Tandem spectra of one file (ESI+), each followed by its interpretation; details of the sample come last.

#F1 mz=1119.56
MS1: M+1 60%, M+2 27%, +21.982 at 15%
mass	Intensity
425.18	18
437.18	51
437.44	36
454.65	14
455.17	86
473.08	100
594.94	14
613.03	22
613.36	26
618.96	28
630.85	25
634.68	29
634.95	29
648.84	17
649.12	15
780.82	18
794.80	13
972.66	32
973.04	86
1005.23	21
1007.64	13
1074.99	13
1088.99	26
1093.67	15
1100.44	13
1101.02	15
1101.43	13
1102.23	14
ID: Best ion formula, uncertain: C54H87O24+. This spectrum alone may not be enough to confirm it. Eluted at 46.8 min. Energy setting: 35.

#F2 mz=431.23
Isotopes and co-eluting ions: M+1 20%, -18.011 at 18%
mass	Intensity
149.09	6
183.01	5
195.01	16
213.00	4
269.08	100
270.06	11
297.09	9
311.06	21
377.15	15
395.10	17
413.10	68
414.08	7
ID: Best ion formula, uncertain: C21H35O9+. This spectrum alone may not be enough to confirm it. Eluted at 46.9 min. Energy setting: 35.

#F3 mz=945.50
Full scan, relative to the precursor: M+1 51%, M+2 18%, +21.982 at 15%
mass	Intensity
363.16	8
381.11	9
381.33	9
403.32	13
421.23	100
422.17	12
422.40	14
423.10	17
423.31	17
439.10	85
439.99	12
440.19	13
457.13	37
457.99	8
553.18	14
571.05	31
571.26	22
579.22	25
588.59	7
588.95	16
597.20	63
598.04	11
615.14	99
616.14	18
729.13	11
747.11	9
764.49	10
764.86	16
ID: Best ion formula, uncertain: C48H81O14S2+. This spectrum alone may not be enough to confirm it. Eluted at 45.2 min. Energy setting: 35.

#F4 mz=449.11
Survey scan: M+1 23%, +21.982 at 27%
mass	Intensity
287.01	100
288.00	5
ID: The ion is C21H21O11+. This scan alone may not settle the call. Eluted at 40.7 min. Energy setting: 35.

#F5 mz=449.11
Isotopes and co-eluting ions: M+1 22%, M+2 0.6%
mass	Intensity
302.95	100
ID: The ion is C21H21O11+. This scan alone may not settle the call. Eluted at 41.1 min. Energy setting: 35.

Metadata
Study organism: Lotus japonicus
Instrument: LTQ-FT (Thermo Fisher Scientific)
Sample: organism: Lotus japonicus; tissue: stem; ecotype: B-129
Dataset: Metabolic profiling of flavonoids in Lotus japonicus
